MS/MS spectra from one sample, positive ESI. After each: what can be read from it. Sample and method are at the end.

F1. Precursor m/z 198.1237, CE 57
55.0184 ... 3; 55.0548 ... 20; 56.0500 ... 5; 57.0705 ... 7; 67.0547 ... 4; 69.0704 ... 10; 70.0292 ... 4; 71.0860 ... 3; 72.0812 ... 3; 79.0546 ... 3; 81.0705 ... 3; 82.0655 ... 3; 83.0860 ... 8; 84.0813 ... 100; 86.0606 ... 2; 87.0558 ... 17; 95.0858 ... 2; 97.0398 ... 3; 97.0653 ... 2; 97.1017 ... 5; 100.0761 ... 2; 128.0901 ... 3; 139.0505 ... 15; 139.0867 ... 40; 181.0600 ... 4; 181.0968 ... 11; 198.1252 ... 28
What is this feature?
Ion formula probably C9H16N3O2+. Estimated probability 0.77. The spectrum may be mixed. tR 1.1 min.
Assigned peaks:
55.0548 = C4H7+
56.0500 = C3H6N+
57.0705 = C4H9+
69.0704 = C5H9+
83.0860 = C6H11+
84.0813 = C5H10N+
87.0558 = C3H7N2O+
97.1017 = C7H13+
139.0505 = C6H7N2O2+ loss of C3H9N
139.0867 = C7H11N2O+ loss of C2H5NO
181.0968 = C9H13N2O2+ loss of NH3
198.1252 = precursor

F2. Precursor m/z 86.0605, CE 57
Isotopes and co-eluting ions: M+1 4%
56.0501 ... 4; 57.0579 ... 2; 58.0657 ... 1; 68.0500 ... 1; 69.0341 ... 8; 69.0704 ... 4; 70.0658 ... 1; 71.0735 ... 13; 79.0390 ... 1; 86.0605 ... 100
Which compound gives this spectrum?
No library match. No formula scored well. Mass differences fit NH3 to 69.0341, CH2O to 56.0501. Low-mass fragments fit 70.0658 C4H8N+, 69.0341 C4H5O+, 68.0500 C4H6N+, 58.0657 C3H8N+. tR 1.3 min.

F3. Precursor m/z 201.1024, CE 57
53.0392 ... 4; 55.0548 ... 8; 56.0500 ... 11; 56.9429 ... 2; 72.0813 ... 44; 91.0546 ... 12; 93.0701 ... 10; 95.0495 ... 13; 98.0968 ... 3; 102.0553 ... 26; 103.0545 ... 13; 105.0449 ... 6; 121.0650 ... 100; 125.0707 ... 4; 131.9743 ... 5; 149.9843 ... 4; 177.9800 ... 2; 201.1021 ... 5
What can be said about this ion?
Ion formula probably C12H13N2O+. Estimated probability 0.66. The spectrum may be mixed. tR 1.4 min.
Assigned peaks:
53.0392 = C4H5+
55.0548 = C4H7+
56.0500 = C3H6N+
91.0546 = C7H7+
93.0701 = C7H9+
95.0495 = C6H7O+
103.0545 = C8H7+ loss of C4H6N2O
105.0449 = C6H5N2+ loss of C6H8O
121.0650 = C8H9O+ loss of C4H4N2
125.0707 = C6H9N2O+ loss of C6H4
201.1021 = precursor

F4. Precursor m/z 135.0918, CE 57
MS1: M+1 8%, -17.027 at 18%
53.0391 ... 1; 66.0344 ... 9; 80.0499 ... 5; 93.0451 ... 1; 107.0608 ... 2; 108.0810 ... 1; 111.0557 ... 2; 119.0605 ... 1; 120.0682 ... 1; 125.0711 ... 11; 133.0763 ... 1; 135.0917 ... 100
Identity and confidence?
Ion formula C8H11N2+; adduct and structure open. May be an in-source fragment. Estimated probability 0.98. tR 1.4 min.
Assigned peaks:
53.0391 = C4H5+ loss of C4H6N2
66.0344 = C4H4N+ loss of C4H7N
80.0499 = C5H6N+ loss of C3H5N
93.0451 = C5H5N2+ loss of C3H6
107.0608 = C6H7N2+ loss of C2H4
108.0810 = C7H10N+ loss of HCN
119.0605 = C7H7N2+ loss of CH4
120.0682 = C7H8N2+•
135.0917 = precursor

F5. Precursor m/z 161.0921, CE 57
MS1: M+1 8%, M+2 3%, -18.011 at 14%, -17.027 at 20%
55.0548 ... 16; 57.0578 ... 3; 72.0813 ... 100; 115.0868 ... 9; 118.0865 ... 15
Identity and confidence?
Likely N-carbamoyl-valine, CC(C)C(NC(N)=O)C(=O)O (C6H12N2O3, [M+H]+). Likely class: Carboxylic acids and derivatives. Estimated probability 0.80. tR 1.4 min.
Assigned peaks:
55.0548 = C4H7+
72.0813 = C4H10N+ valine immonium
115.0868 = C5H11N2O+ loss of CH2O2
118.0865 = C5H12NO2+ loss of HNCO
Chance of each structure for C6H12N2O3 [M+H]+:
N-carbamoyl-valine, CC(C)C(NC(N)=O)C(=O)O (0.80)
other (0.20)

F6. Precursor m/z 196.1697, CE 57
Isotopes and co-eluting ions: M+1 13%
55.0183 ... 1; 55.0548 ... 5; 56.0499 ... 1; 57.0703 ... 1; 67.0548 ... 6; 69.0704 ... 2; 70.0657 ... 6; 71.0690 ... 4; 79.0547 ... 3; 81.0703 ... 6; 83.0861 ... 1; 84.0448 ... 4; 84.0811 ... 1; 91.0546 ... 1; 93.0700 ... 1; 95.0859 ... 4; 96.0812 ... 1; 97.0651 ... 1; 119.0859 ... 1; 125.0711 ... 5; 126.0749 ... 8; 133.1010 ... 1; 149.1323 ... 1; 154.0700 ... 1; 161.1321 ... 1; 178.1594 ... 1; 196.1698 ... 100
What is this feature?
Ion formula C12H22NO+; adduct and structure open. Estimated probability 1.00. tR 1.1 min.
Assigned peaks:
55.0183 = C3H3O+
55.0548 = C4H7+
56.0499 = C3H6N+
57.0703 = C4H9+
67.0548 = C5H7+
69.0704 = C5H9+
70.0657 = C4H8N+
79.0547 = C6H7+
81.0703 = C6H9+
83.0861 = C6H11+
84.0448 = C4H6NO+
84.0811 = C5H10N+
91.0546 = C7H7+
93.0700 = C7H9+
95.0859 = C7H11+
96.0812 = C6H10N+
97.0651 = C6H9O+ loss of C6H13N
119.0859 = C9H11+ loss of C3H11NO
133.1010 = C10H13+ loss of C2H9NO
149.1323 = C11H17+ loss of CH5NO
161.1321 = C12H17+ loss of H2O + NH3
178.1594 = C12H20N+ loss of H2O
196.1698 = precursor

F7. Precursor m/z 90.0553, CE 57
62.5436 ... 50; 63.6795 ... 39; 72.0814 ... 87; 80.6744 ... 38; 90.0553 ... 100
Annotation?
Ion formula probably C3H8NO2+. A better scan would help confirm this. Some main peaks are unassigned, so the spectrum may be mixed. tR 1.4 min.

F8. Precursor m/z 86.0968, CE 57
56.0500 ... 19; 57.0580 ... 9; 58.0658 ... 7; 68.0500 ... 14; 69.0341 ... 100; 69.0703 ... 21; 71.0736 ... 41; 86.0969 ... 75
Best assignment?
Ion formula probably C5H12N+. The spectrum may be mixed. tR 1.3 min.

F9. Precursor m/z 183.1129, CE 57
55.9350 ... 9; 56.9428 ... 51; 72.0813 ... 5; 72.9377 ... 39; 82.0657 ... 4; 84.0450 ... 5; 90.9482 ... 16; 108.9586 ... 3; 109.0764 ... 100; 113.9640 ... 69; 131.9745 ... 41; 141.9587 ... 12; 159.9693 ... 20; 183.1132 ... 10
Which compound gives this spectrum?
Likely inorganic or metal-containing ion. A better scan would help confirm this. Estimated probability 0.78. The spectrum may be mixed. tR 1.2 min.

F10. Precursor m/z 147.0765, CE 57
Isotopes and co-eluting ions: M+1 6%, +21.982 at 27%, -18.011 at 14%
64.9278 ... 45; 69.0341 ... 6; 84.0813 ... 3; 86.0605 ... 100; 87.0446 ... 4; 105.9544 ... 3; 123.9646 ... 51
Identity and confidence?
[M+H]+ of C5H10N2O3; best candidate, uncertain: 4-Ureido-butyric acid, NC(=O)NCCCC(=O)O. Estimated probability 0.50. tR 1.2 min.
Assigned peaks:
69.0341 = C4H5O+ loss of CH6N2O2
86.0605 = C4H8NO+ loss of CH3NO2
Chance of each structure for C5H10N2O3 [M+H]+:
4-Ureido-butyric acid, NC(=O)NCCCC(=O)O (0.50)
other (0.50)

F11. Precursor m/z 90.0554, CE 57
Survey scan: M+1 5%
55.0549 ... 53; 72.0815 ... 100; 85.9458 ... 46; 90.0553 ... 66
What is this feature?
Ion formula probably C3H8NO2+. A better scan would help confirm this. Some main peaks are unassigned, so the spectrum may be mixed. tR 1.3 min.

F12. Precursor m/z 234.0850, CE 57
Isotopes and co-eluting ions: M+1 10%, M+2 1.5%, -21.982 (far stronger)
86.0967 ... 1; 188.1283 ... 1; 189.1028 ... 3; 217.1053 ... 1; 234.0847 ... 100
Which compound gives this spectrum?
Ion formula C9H13N3NaO3+; adduct and structure open. This ion alone may not settle the call. tR 1.4 min.

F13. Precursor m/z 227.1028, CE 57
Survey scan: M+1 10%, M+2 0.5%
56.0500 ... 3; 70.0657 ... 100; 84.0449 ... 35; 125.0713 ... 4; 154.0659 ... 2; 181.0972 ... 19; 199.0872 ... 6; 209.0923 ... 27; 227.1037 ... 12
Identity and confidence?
Tentatively Cyclo(Pro-Glu), O=C(O)CCC1NC(=O)C2CCCN2C1=O or a related isomer (C10H14N2O4, [M+H]+). Estimated probability 0.63. tR 1.4 min.
Assigned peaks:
70.0657 = C4H8N+
84.0449 = C4H6NO+
181.0972 = C9H13N2O2+ loss of CH2O2
209.0923 = C10H13N2O3+ loss of H2O
227.1037 = precursor
Chance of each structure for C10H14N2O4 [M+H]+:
Cyclo(Pro-Glu), O=C(O)CCC1NC(=O)C2CCCN2C1=O (0.63)
CC(C(=O)O)N1CC(=O)N2CCCC2C1=O (0.04)
other (0.33)

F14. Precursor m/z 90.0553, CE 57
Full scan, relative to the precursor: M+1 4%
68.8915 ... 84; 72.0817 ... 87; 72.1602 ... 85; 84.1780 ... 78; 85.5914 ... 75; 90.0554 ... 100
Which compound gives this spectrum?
Ion formula probably C3H8NO2+. A better scan would help confirm this. Some main peaks are unassigned, so the spectrum may be mixed. tR 1.5 min.

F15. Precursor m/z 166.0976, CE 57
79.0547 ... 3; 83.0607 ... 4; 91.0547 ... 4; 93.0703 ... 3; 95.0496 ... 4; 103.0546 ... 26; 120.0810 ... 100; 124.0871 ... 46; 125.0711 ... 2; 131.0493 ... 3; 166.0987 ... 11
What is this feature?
C8H12N3O+; most likely C8H11N3O as [M+H]+. No structure assigned. The spectrum may be mixed. tR 1.3 min.

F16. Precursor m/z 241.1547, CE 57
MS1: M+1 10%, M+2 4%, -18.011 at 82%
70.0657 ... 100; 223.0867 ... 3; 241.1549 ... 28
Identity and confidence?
C12H21N2O3+; most likely C12H20N2O3 as [M+H]+. No structure assigned. Likely class: Carboxylic acids and derivatives. Estimated probability 0.73. tR 1.3 min.
Assigned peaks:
70.0657 = C4H8N+
241.1549 = precursor
Chance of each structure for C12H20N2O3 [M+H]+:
O=C(NC1(C(=O)O)CCCCC1)C1CCCN1 (0.41)
other (0.59)

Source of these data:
Instrument: Thermo Q Exactive HF hybrid Orbitrap
Preparation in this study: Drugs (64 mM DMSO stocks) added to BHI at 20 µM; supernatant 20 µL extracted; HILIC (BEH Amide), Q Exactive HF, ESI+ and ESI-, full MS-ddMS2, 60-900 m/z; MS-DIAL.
Sample metadata: treatment: Clotrimazole; dose: 20 µM; material: bacterial growth medium; medium: Brain Heart Infusion; run type: medium control
Study: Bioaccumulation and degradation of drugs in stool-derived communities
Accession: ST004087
